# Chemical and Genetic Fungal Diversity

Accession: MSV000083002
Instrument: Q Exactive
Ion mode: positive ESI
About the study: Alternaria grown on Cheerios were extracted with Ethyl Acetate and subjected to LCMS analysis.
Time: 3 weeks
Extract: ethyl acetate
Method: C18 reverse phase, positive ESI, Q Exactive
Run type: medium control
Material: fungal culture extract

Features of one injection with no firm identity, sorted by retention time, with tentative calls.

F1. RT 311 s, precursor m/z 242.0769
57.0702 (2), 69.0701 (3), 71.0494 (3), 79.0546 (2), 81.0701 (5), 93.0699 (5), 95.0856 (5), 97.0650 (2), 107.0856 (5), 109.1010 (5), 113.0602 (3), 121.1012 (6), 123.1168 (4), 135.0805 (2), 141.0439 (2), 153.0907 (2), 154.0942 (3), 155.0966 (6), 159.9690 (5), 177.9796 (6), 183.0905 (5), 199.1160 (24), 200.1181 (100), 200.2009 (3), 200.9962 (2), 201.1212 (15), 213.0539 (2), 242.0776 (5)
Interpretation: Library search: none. Formula: undetermined. Small ions: 107.0856 C8H11+, 95.0856 C7H11+.

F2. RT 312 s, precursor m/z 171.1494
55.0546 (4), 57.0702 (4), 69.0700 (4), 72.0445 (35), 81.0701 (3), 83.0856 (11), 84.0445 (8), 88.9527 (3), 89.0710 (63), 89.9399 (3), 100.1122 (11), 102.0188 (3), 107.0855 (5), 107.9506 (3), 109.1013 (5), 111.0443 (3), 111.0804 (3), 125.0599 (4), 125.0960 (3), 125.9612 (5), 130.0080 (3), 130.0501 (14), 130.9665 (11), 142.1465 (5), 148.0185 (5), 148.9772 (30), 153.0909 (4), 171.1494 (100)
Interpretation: Ion formula probably C9H19N2O+.
Structure candidates for C9H18N2O [M+H]+, most likely first: 3-Cyclohexyl-1,1-dimethylurea, CN(C)C(=O)NC1CCCCC1, p=0.39; other, p=0.61
Fragment ions: 55.0546 C4H7+ (C5H12N2O lost); 57.0702 C4H9+ (C5H10N2O lost); 69.0700 C5H9+ (C4H10N2O lost); 72.0445 C3H6NO+ (C6H13N lost); 81.0701 C6H9+ (C3H10N2O lost); 83.0856 C6H11+ (C3H8N2O lost); 84.0445 C4H6NO+ (C5H13N lost); 89.0710 C3H9N2O+ (C6H10 lost); 100.1122 C6H14N+ (C3H5NO lost); 107.0855 C8H11+ (CH8N2O lost); 109.1013 C8H13+ (CH6N2O lost); 111.0804 C7H11O+ (C2H8N2 lost); 125.0960 C8H13O+ (CH6N2 lost); 171.1494 C9H19N2O+ precursor

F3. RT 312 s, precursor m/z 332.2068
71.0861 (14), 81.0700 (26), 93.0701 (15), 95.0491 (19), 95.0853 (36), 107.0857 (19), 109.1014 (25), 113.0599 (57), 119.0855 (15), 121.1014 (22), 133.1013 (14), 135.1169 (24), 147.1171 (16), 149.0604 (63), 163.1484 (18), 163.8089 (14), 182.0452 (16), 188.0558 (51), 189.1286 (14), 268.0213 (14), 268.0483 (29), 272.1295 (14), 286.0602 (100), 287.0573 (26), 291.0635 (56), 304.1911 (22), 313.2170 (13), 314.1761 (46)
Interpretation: Ion formula probably C16H30NO6+. This scan alone may not settle the call.
Fragment ions: 71.0861 C5H11+; 81.0700 C6H9+; 93.0701 C7H9+; 95.0491 C6H7O+; 95.0853 C7H11+; 107.0857 C8H11+; 109.1014 C8H13+; 113.0599 C6H9O2+; 119.0855 C9H11+; 121.1014 C9H13+; 133.1013 C10H13+ (C6H17NO6 lost); 135.1169 C10H15+ (C6H15NO6 lost); 147.1171 C11H15+ (C5H15NO6 lost); 149.0604 C9H9O2+ (C7H21NO4 lost); 163.1484 C12H19+ (C4H11NO6 lost); 182.0452 C8H8NO4+ (C8H22O2 lost); 188.0558 C7H10NO5+ (C9H20O lost)

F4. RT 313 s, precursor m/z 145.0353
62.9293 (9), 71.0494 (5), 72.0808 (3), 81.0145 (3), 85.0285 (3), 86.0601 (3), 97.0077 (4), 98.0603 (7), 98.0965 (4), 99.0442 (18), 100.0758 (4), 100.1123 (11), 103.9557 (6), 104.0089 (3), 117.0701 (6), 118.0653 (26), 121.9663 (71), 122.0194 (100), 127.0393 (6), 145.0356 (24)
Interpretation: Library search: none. Formula: undetermined. Small ions: 99.0442 C5H7O2+, 71.0494 C4H7O+.

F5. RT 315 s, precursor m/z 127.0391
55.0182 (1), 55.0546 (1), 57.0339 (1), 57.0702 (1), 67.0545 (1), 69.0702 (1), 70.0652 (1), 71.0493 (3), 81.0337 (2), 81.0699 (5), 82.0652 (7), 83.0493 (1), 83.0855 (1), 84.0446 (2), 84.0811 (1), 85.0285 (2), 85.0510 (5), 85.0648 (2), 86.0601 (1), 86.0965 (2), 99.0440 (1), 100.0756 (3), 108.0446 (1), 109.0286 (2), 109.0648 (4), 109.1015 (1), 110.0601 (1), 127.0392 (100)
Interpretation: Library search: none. Formula: undetermined. Precursor loses H2O to 109.0286, C2H2O to 85.0285, CO2 to 83.0493, CH2O2 to 81.0337. Small ions: 109.0286 C6H5O2+, 99.0440 C5H7O2+, 85.0285 C4H5O2+, 83.0493 C5H7O+, 81.0337 C5H5O+, 71.0493 C4H7O+, 67.0545 C5H7+, 57.0339 C3H5O+, 55.0546 C4H7+, 55.0182 C3H3O+.

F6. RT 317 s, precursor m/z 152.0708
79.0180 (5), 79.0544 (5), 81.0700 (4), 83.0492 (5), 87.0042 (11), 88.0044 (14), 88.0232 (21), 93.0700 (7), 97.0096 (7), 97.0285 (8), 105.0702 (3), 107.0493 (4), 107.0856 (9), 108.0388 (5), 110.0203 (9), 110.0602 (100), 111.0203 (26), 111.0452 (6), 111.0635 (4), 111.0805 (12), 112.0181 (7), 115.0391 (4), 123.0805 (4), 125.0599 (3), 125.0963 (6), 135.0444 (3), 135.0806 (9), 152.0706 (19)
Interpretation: Ion C8H10NO2+, likely [M+H]+ of C8H9NO2; structure open. This scan alone may not settle the call.
Structure candidates for C8H9NO2 [M+H]+, most likely first: Acetaminophen, CC(=O)Nc1ccc(O)cc1, p=0.24; 3-Acetamidophenol, CC(=O)Nc1cccc(O)c1, p=0.08; other, p=0.68
Fragment ions: 79.0180 C5H3O+ (C3H7NO lost); 79.0544 C6H7+ (C2H3NO2 lost); 83.0492 C5H7O+ (C3H3NO lost); 93.0700 C7H9+ (CHNO2 lost); 97.0285 C5H5O2+ (C3H5N lost); 107.0493 C7H7O+ (CH3NO lost); 110.0602 C6H8NO+ (C2H2O lost); 152.0706 C8H10NO2+ precursor

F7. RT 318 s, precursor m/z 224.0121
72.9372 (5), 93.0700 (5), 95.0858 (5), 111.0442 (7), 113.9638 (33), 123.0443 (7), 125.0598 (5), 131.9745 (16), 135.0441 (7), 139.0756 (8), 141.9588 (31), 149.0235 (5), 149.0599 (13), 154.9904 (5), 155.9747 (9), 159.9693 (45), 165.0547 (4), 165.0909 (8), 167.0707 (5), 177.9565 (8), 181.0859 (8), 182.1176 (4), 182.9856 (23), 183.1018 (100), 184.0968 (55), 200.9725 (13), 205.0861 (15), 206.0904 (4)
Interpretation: Reads as iron adduct ion (FeC7H10N3O2+).

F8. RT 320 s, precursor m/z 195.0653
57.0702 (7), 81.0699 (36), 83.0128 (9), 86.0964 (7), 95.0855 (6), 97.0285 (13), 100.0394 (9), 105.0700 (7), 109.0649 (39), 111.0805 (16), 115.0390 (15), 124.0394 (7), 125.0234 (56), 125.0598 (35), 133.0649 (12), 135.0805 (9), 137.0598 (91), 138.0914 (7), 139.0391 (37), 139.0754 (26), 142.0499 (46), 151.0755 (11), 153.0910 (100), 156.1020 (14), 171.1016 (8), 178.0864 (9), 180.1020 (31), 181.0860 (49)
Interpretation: Ion C10H11O4+, likely [M+H]+ of C10H10O4; structure open.
Fragment ions: 81.0699 C6H9+ (C4H2O4 lost); 83.0128 C4H3O2+ (C6H8O2 lost); 95.0855 C7H11+ (C3O4 lost); 97.0285 C5H5O2+ (C5H6O2 lost); 105.0700 C8H9+ (C2H2O4 lost); 109.0649 C7H9O+ (C3H2O3 lost); 111.0805 C7H11O+ (C3O3 lost); 115.0390 C5H7O3+ (C5H4O lost); 125.0234 C6H5O3+ (C4H6O lost); 125.0598 C7H9O2+ (C3H2O2 lost); 133.0649 C9H9O+ (CH2O3 lost); 137.0598 C8H9O2+ (C2H2O2 lost); 139.0391 C7H7O3+ (C3H4O lost); 139.0754 C8H11O2+ (C2O2 lost); 151.0755 C9H11O2+ (CO2 lost)
